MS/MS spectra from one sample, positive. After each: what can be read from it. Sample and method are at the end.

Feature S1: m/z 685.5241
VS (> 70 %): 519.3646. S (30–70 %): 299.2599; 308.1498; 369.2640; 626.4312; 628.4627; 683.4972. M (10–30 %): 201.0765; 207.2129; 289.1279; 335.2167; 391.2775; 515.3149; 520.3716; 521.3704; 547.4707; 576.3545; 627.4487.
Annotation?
Tentative composition C39H73O9+. This scan alone may not settle the call. Much of the strong signal is not assigned to this ion. Retention 9.8 min.

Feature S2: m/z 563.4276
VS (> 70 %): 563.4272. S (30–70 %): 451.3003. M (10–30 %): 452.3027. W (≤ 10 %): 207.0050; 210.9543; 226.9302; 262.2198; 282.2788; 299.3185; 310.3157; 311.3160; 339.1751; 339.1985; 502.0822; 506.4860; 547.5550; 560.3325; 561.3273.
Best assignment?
Tentative composition C32H60NaO6+. Retention 10.5 min.

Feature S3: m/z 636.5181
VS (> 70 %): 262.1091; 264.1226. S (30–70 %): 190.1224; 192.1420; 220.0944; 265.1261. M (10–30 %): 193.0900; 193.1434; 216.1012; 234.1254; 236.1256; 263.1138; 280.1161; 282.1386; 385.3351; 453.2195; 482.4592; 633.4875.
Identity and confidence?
Tentative composition C38H70NO6+. This scan alone may not settle the call. Retention 10.5 min.

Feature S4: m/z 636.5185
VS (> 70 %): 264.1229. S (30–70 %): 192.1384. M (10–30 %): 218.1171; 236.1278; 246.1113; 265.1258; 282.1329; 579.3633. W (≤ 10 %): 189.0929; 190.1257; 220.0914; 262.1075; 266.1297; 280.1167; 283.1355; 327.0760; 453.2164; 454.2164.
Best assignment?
Tentative composition C38H70NO6+. This scan alone may not settle the call. Retention 10.5 min.
Fragment ions: 192.1384 C12H18NO+ | 218.1171 C13H16NO2+ | 236.1278 C13H18NO3+ | 246.1113 C14H16NO3+ | 262.1075 C14H16NO4+ | 264.1229 C14H18NO4+ | 282.1329 C14H20NO5+

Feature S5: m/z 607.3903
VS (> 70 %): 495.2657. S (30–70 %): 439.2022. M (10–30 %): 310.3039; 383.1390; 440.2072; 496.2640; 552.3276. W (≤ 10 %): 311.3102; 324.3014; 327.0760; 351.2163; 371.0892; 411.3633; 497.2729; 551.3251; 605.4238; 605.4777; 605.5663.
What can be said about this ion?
Tentative composition C38H56O4P+. This scan alone may not settle the call. Retention 10.6 min.
Fragment ions: 383.1390 C22H24O4P+ | 411.3633 C29H47O+ | 439.2022 C26H32O4P+ | 495.2657 C30H40O4P+

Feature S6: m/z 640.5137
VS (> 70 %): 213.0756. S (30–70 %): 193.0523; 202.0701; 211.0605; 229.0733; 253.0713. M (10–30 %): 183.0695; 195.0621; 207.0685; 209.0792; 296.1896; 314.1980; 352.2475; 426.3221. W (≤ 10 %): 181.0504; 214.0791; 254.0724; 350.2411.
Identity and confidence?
Tentative composition C37H70NO7+. This scan alone may not settle the call. Retention 10.3 min.
Fragment ions: 202.0701 C8H12NO5+ | 211.0605 C10H11O5+ | 213.0756 C10H13O5+ | 253.0713 C12H13O6+ | 352.2475 C20H34NO4+ | 426.3221 C24H44NO5+

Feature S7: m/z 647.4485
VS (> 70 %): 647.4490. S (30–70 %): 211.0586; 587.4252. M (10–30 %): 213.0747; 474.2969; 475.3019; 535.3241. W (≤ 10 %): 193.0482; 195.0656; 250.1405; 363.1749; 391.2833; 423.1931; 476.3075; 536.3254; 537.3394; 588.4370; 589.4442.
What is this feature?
Ion C36H64NaO8+, likely [M+Na]+ of C36H64O8; structure open. This scan alone may not settle the call. Retention 10.4 min.
Fragment ions: 195.0656 C10H11O4+ | 213.0747 C10H13O5+ | 474.2969 C26H43NaO6+• | 475.3019 C26H44NaO6+ | 535.3241 C28H48NaO8+ | 587.4252 C34H60NaO6+ | 647.4490 C36H64NaO8+ (precursor)

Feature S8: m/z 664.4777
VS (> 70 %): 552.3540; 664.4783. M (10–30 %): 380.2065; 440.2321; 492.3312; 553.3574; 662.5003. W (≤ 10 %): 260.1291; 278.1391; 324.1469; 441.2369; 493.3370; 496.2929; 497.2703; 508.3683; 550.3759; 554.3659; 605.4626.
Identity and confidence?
Tentative formulas, best first: C38H66NO8+ (score 0.49, explains 63%). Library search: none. Retention 10.1 min.

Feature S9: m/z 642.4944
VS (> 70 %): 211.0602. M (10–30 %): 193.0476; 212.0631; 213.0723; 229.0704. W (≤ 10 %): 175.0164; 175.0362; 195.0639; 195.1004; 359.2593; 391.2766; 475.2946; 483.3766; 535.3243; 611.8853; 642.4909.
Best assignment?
Ion C36H68NO8+, likely [M+NH4]+ of C36H64O8; structure open. This ion alone may not settle the call. Retention 10.4 min.
Fragment ions: 211.0602 C10H11O5+ | 229.0704 C10H13O6+ | 642.4909 C36H68NO8+ (precursor)

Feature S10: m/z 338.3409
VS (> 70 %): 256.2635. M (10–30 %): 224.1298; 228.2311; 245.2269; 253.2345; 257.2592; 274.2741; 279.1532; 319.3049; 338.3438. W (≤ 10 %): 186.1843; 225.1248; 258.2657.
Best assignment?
Tentative composition C22H44NO+. Retention 9.9 min.
Fragment ions: 186.1843 C11H24NO+ | 228.2311 C14H30NO+ | 256.2635 C16H34NO+ | 338.3438 C22H44NO+ (precursor)
Chance of each structure for C22H43NO [M+H]+: N-cyclohexylhexadecanamide, CCCCCCCCCCCCCCCC(=O)NC1CCCCC1, p=0.12 | something else, p=0.88

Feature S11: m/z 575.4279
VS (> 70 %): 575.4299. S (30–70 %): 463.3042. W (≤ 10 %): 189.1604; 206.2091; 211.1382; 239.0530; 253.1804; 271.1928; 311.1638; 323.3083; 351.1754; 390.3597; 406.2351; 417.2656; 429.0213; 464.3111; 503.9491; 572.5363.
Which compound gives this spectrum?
Tentative composition C33H60NaO6+. Retention 10.7 min.
Fragment ions: 239.0530 C9H12NaO6+ | 253.1804 C15H25O3+ | 463.3042 C25H44NaO6+ | 575.4299 C33H60NaO6+ (precursor)

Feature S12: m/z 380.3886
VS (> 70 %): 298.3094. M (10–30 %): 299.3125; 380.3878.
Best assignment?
Ion C25H50NO+, likely [M+H]+ of C25H49NO; structure open. Retention 9.9 min.
Fragment ions: 298.3094 C19H40NO+ | 380.3878 C25H50NO+ (precursor)

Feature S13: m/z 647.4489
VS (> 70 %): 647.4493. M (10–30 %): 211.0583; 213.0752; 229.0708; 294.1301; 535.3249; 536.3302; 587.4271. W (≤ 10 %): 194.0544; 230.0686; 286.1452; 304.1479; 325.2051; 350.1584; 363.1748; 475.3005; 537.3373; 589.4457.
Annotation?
Tentative composition C36H64NaO8+. This scan alone may not settle the call. Retention 10.3 min.
Fragment ions: 211.0583 C8H12NaO5+ | 213.0752 C10H13O5+ | 229.0708 C10H13O6+ | 475.3005 C26H44NaO6+ | 535.3249 C28H48NaO8+ | 536.3302 C28H49NaO8+• | 537.3373 C28H50NaO8+ | 587.4271 C34H60NaO6+ | 647.4493 C36H64NaO8+ (precursor)

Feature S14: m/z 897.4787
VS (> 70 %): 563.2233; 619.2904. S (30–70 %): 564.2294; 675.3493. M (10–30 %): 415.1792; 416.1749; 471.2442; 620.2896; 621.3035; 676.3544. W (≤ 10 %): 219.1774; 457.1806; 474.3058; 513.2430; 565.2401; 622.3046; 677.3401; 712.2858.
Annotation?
Tentative composition C53H69O12+. Retention 10.7 min.
Fragment ions: 415.1792 C16H31O12+ | 416.1749 C30H24O2+• | 457.1806 C32H25O3+ | 471.2442 C20H39O12+ | 513.2430 C36H33O3+ | 565.2401 C32H37O9+ | 619.2904 C36H43O9+ | 621.3035 C36H45O9+ | 675.3493 C40H51O9+
Chance of each structure for C53H68O12 [M+H]+: CC(C)(C)c1cc(CCC(=O)OCC(COC(=O)CCc2ccc(O)cc2)(COC(=O)CCc2ccc(O)cc2)COC(=O)CCc2cc(C(C)(C)C)c(O)c(C(C)(C)C)c2)ccc1O (in silico), p=0.14 | something else, p=0.86

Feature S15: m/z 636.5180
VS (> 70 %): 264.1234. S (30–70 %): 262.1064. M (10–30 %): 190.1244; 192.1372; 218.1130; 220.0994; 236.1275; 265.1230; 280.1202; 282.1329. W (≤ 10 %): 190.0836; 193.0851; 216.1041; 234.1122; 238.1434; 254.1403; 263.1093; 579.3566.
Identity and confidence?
Tentative composition C38H70NO6+. This scan alone may not settle the call. Retention 10.5 min.
Fragment ions: 192.1372 C12H18NO+ | 193.0851 C11H13O3+ | 234.1122 C13H16NO3+ | 236.1275 C13H18NO3+ | 238.1434 C13H20NO3+ | 262.1064 C14H16NO4+ | 264.1234 C14H18NO4+ | 265.1230 C18H17O2+ | 282.1329 C14H20NO5+

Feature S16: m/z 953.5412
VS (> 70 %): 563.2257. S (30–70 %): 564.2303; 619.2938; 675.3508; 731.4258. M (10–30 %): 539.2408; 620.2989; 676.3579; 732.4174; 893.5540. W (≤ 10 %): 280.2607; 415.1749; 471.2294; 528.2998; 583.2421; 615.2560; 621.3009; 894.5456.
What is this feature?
Tentative composition C56H74N4NaO8+. This ion alone may not settle the call. Retention 10.2 min.
Fragment ions: 280.2607 C16H35NNaO+ | 615.2560 C35H36N4NaO5+ | 732.4174 C40H59N3NaO8+

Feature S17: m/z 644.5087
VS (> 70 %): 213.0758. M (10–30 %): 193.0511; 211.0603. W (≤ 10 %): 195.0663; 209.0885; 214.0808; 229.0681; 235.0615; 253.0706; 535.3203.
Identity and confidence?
Tentative composition C36H70NO8+. This scan alone may not settle the call. Retention 10.3 min.
Fragment ions: 211.0603 C10H11O5+ | 213.0758 C10H13O5+ | 253.0706 C12H13O6+

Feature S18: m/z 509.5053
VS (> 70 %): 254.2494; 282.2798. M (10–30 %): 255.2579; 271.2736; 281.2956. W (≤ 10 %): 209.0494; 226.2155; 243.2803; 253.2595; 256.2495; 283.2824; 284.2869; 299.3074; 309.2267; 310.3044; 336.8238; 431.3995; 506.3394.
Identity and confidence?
[M+H]+ of C32H64N2O2; a weak lead is N-[2-(tetradecanoylamino)ethyl]hexadecanamide, CCCCCCCCCCCCCCCC(=O)NCCNC(=O)CCCCCCCCCCCCC or something close to it. This scan alone may not settle the call. Retention 10.6 min.
Fragment ions: 226.2155 C14H28NO+ | 271.2736 C16H35N2O+ | 281.2956 C18H37N2+ | 282.2798 C18H36NO+
Chance of each structure for C32H64N2O2 [M+H]+: N-[2-(tetradecanoylamino)ethyl]hexadecanamide, CCCCCCCCCCCCCCCC(=O)NCCNC(=O)CCCCCCCCCCCCC, p=0.62 | something else, p=0.38

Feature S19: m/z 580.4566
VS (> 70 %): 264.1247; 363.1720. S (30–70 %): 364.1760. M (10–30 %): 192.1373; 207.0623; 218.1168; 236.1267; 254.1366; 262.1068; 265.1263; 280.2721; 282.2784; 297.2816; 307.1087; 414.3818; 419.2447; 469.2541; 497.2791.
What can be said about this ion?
Tentative composition C34H62NO6+. This ion alone may not settle the call. Much of the strong signal is not assigned to this ion. Retention 9.8 min.

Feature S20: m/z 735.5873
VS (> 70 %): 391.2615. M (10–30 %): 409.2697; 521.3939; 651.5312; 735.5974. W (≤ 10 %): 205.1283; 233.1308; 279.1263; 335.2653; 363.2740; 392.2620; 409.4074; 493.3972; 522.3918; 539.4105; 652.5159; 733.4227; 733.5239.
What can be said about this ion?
Tentative composition C43H79N2O7+. Retention 10.8 min.
Fragment ions: 363.2740 C19H39O6+ | 391.2615 C27H35O2+ | 409.2697 C22H37N2O5+ | 521.3939 C30H53N2O5+ | 652.5159 C38H70NO7+

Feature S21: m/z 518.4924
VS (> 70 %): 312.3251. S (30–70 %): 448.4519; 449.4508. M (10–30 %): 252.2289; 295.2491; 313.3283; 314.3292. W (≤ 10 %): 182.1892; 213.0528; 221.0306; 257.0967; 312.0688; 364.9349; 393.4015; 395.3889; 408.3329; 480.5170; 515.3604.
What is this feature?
Tentative composition C34H64NO2+. This scan alone may not settle the call. Retention 10.7 min.
Fragment ions: 182.1892 C12H24N+ | 312.3251 C20H42NO+ | 395.3889 C26H51O2+ | 448.4519 C30H58NO+

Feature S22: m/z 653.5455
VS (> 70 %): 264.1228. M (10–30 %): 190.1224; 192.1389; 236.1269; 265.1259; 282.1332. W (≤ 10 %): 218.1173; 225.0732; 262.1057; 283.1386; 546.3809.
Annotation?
Tentative composition C38H73N2O6+. This ion alone may not settle the call. Retention 10.5 min.
Fragment ions: 190.1224 C12H16NO+ | 192.1389 C12H18NO+ | 218.1173 C13H16NO2+ | 236.1269 C13H18NO3+ | 264.1228 C14H18NO4+ | 282.1332 C14H20NO5+

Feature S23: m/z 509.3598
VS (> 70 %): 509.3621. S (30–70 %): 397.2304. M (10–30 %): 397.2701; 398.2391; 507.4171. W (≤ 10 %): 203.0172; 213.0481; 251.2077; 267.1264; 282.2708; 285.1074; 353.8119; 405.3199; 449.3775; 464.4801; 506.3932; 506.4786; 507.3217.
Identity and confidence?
Tentative composition C31H50NaO4+. This ion alone may not settle the call. Retention 10.0 min.

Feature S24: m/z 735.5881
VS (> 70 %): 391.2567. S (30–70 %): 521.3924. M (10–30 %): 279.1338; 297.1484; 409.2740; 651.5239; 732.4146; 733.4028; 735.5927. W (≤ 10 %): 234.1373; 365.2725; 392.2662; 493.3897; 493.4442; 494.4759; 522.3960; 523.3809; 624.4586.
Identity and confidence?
Tentative composition C43H79N2O7+. Retention 10.7 min.
Fragment ions: 279.1338 C14H19N2O4+ | 297.1484 C19H21O3+ | 493.3897 C30H53O5+ | 521.3924 C30H53N2O5+ | 651.5239 C42H69NO4+• | 735.5927 C43H79N2O7+ (precursor)

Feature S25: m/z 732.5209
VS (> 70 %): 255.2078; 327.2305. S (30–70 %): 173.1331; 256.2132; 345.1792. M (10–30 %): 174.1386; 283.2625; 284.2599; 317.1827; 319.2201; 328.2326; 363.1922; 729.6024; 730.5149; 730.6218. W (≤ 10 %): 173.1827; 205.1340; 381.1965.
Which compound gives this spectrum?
Tentative composition C46H70NO6+. This scan alone may not settle the call. Retention 10.4 min.

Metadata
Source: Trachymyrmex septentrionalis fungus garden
Instrument: maXis
Sample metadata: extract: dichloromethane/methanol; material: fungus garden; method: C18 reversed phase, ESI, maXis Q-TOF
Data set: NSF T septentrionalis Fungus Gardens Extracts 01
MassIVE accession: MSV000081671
